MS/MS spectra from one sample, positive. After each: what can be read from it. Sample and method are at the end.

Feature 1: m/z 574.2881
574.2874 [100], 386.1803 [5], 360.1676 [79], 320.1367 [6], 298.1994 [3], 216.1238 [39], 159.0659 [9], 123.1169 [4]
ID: Ion formula probably C27H44NO12+. This scan alone may not settle the call. Confidence 0.76. Eluted at 15.0 min.
Assigned peaks: 123.1169 C9H15+; 159.0659 C7H11O4+; 216.1238 C10H18NO4+; 320.1367 C13H22NO8+; 360.1676 C16H26NO8+; 386.1803 C18H28NO8+; 574.2874 C27H44NO12+ precursor

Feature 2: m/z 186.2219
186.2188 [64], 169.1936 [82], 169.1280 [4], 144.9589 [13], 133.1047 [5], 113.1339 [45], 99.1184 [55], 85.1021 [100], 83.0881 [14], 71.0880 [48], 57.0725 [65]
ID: Composition C12H28N+; not identified further. Eluted at 14.9 min.

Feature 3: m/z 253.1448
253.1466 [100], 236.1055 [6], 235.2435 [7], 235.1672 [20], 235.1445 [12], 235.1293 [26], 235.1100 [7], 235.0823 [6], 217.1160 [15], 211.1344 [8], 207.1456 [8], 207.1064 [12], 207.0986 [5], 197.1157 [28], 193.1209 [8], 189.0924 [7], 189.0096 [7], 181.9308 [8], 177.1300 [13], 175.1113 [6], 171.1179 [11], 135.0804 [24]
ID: Neutral losses: C2H2O to 211.1344. No confident formula. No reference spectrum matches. Eluted at 15.6 min.

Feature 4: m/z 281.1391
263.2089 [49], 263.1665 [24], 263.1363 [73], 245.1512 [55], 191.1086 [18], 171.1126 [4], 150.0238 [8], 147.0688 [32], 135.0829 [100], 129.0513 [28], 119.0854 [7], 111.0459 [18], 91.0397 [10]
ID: Composition C15H21O5+; not identified further. This scan alone may not settle the call. Much of the strong signal is not assigned to this ion. Eluted at 15.2 min.

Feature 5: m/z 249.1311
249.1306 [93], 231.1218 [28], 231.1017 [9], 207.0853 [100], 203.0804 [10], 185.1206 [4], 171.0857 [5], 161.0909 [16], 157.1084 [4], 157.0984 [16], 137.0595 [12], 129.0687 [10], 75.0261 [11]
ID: Neutral losses: H2O to 231.1218, C3H6 to 207.0853. Formula candidates: C15H21OS+ (score 0.42, explains 38%). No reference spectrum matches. Eluted at 14.7 min.

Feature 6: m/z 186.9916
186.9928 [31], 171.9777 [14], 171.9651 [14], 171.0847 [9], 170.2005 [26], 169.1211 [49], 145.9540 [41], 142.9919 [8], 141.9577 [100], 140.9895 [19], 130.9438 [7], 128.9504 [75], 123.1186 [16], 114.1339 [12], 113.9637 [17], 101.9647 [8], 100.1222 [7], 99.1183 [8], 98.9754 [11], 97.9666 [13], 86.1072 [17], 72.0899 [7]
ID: Likely inorganic or metal-containing ion. This scan alone may not settle the call. Confidence 0.78. Eluted at 15.1 min.

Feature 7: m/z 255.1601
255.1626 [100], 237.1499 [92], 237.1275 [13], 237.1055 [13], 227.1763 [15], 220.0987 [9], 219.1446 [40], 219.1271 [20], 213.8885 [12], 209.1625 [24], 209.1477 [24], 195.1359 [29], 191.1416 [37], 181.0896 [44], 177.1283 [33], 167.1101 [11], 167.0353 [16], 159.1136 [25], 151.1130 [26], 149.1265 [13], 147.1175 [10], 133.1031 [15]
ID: Neutral losses: H2O to 237.1499. Low-mass fragments fit 151.1130 C10H15O+, 147.1175 C11H15+. No confident formula. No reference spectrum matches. Eluted at 15.4 min.

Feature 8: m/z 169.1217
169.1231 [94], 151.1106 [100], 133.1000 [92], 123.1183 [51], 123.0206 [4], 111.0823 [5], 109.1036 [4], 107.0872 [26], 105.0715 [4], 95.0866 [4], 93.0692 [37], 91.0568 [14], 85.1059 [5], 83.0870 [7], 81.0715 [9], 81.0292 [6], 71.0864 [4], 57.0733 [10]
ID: Composition C10H17O2+; not identified further. This scan alone may not settle the call. Eluted at 15.1 min.

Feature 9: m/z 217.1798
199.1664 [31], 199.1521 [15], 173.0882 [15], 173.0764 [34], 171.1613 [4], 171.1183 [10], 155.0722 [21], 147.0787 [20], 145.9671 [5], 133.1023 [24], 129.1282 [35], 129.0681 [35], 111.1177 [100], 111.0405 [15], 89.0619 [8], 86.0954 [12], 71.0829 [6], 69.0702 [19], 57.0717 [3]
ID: Low-mass fragments fit 111.1177 C8H15+, 69.0702 C5H9+. No confident formula. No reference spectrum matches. Eluted at 15.3 min.

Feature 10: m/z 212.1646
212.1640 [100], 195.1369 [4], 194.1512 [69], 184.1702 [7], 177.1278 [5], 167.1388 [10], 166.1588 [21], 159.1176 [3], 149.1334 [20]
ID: Composition C12H22NO2+; not identified further. Eluted at 15.4 min.

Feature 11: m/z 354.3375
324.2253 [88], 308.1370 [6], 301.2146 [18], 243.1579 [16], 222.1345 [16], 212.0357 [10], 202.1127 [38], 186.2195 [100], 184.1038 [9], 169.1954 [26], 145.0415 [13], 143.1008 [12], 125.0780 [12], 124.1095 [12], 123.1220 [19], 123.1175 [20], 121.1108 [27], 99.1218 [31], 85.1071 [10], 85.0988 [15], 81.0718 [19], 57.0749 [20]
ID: Ion formula probably C22H44NO2+. Much of the strong signal is not assigned to this ion. Eluted at 15.2 min.

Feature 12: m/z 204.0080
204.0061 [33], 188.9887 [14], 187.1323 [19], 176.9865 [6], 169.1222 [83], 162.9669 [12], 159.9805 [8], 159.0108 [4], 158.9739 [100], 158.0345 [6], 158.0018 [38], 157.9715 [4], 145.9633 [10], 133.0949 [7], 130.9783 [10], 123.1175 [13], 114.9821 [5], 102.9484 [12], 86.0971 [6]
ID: Likely inorganic or metal-containing ion. Confidence 0.80. Eluted at 15.1 min.

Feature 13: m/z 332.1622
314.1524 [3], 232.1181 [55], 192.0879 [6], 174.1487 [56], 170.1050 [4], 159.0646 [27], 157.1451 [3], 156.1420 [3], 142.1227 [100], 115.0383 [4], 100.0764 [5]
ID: Ion formula probably C17H22N3O4+. This scan alone may not settle the call. Confidence 0.72. Eluted at 14.7 min.
Assigned peaks: 100.0764 C5H10NO+; 115.0383 C5H7O3+; 142.1227 C8H16NO+; 159.0646 C7H11O4+

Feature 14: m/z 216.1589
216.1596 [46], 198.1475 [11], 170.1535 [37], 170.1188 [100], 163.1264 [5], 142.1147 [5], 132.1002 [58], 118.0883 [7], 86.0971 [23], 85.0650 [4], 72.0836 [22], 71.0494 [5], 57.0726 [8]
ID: C11H22NO3+; most likely C11H21NO3 as [M+H]+. No structure assigned. Class: Carboxylic acids and derivatives. This scan alone may not settle the call. Confidence 0.87. Eluted at 15.1 min.
Assigned peaks: 71.0494 C4H7O+; 86.0971 C5H12N+; 170.1188 C9H16NO2+; 170.1535 C10H20NO+; 198.1475 C11H20NO2+; 216.1596 C11H22NO3+ precursor

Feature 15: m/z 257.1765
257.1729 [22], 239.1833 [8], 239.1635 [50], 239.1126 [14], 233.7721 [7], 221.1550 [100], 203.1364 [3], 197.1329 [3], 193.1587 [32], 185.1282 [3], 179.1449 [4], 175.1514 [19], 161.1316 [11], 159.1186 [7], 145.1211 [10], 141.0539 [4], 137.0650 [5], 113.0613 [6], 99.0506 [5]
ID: Ion formula probably C14H25O4+. This scan alone may not settle the call. Confidence 0.73. Eluted at 15.0 min.
Assigned peaks: 141.0539 C7H9O3+; 161.1316 C12H17+; 193.1587 C13H21O+; 221.1550 C14H21O2+; 239.1635 C14H23O3+; 257.1729 C14H25O4+ precursor

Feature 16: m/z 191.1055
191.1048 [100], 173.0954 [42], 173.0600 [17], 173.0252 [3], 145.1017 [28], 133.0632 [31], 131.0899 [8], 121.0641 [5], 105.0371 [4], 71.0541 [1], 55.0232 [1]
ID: C10H16NaO2+; most likely C10H16O2 as [M+Na]+. No structure assigned. This ion alone may not settle the call. Confidence 0.82. Eluted at 15.1 min.
Assigned peaks: 121.0641 C8H9O+; 133.0632 C7H10NaO+; 173.0954 C10H14NaO+; 191.1048 C10H16NaO2+ precursor

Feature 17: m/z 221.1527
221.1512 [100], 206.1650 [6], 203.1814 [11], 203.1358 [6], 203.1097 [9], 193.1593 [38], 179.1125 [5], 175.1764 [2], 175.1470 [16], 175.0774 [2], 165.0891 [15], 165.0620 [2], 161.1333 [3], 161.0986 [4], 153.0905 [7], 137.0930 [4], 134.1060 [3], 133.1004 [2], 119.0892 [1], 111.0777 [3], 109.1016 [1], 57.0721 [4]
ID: Neutral losses: CH2O2 to 175.1470, C4H8 to 165.0891, C5H8 to 153.0905. Low-mass fragments fit 161.1333 C12H17+. No confident formula. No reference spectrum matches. Eluted at 15.2 min.

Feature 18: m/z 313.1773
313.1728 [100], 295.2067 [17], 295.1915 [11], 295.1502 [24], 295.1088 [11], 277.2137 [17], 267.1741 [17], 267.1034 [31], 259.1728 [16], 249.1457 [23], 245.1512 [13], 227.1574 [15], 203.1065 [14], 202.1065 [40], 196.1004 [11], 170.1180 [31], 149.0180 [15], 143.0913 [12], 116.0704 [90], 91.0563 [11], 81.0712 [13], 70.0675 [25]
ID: Low-mass fragments fit 116.0704 C5H10NO2+, 81.0712 C6H9+. Formula candidates: C15H25N2O5+ (score 0.15, explains 45%). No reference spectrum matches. Eluted at 15.6 min.

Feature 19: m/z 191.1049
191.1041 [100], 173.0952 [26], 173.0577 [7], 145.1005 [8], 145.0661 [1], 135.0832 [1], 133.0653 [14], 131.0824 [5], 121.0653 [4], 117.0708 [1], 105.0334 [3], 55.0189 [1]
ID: Neutral losses: H2O to 173.0952, CH2O2 to 145.1005. No confident formula. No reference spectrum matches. Eluted at 15.2 min.

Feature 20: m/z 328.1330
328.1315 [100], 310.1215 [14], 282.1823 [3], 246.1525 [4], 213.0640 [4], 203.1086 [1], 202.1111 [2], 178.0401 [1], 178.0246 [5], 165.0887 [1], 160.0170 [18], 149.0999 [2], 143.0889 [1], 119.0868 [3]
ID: Neutral losses: H2O to 310.1215. Low-mass fragments fit 119.0868 C9H11+. Formula candidates: C14H22N3O4S+ (score 0.20, explains 77%). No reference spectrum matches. Eluted at 15.3 min.

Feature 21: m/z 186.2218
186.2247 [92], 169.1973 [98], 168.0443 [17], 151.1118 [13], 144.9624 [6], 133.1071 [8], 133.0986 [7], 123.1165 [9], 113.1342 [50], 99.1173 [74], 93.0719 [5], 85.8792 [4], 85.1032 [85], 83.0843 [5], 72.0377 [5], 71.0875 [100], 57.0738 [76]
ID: Low-mass fragments fit 99.1173 C7H15+. No confident formula. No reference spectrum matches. Eluted at 15.1 min.

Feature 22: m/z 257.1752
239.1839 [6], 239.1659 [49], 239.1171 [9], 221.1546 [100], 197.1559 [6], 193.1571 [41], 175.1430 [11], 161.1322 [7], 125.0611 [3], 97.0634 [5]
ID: Ion formula probably C14H25O4+. This ion alone may not settle the call. Confidence 0.86. Eluted at 15.1 min.
Assigned peaks: 161.1322 C12H17+; 221.1546 C14H21O2+; 239.1659 C14H23O3+

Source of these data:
Organism: Aspergillus sydowii
Acquired on: TripleTOF 5600
Study design: Aspergillus sydowii was grown at optimal (1 M) and saturated (5.13 M) NaCl to study the metabolome under hypersaline stress. Culture supernatants were compared with their matching salt media controls without the fungus.
Method: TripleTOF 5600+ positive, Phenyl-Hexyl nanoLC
Time: 4 days
Treatment: 1 M NaCl (optimal)
Material: culture supernatant
Strain: EXF-12860
Dataset: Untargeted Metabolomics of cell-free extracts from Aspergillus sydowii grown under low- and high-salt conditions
Keywords: untargeted metabolomics, exometabolome, aspergillus
